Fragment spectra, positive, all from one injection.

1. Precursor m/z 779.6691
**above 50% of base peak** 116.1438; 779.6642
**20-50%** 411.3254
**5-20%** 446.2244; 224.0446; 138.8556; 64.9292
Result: Tentative composition C53H88NaO2+. This ion alone may not settle the call. Some main peaks are unassigned, so the spectrum may be mixed.

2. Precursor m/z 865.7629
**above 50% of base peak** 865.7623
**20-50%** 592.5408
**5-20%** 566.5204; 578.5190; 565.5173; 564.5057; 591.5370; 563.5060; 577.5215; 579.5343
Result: Tentative composition C55H102NaO5+.
Peak assignments: 865.7623 C55H102NaO5+ precursor | 591.5370 C38H71O4+ | 577.5215 C37H69O4+ | 563.5060 C36H67O4+

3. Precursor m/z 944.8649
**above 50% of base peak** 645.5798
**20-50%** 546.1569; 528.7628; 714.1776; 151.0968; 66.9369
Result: Likely formula C60H110O6 ([M+NH4]+, ion C60H114NO6+). Likely class: Glycerolipids.
Peak assignments: 645.5798 C42H77O4+ | 151.0968 C6H15O4+
Possible structures for C60H110O6 [M+NH4]+ (probability): CCCCCCCCC=CCCCCCCCC(=O)OCC(CC)(COC(=O)CCCCCCCC=CCCCCCCCC)COC(=O)CCCCCCCC=CCCCCCCCC 30% | something else 70%

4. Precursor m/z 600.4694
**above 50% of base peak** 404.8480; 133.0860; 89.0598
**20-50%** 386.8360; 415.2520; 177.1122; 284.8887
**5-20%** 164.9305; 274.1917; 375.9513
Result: Likely Polidocanol, CCCCCCCCCCCCOCCOCCOCCOCCOCCOCCOCCOCCOCCO or a close isomer (C30H62O10, [M+NH4]+).

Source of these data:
Organism or sample type: Homo sapiens
Instrument: Thermo Q Exactive Orbitrap
Sample: material: prostate cancer cells; genotype: THEM6 knockout 2 (CRISPR); extract: butanol-methanol 1:1; strain: 22Rv1; chromatography: Reversed phase; Acquity CSH C18 (100 x 2.1mm, 1.7um); condition: 22rv1_T6_KO2
Project: THEM6-mediated lipid remodelling sustains stress resistance in cancer (Part 2)
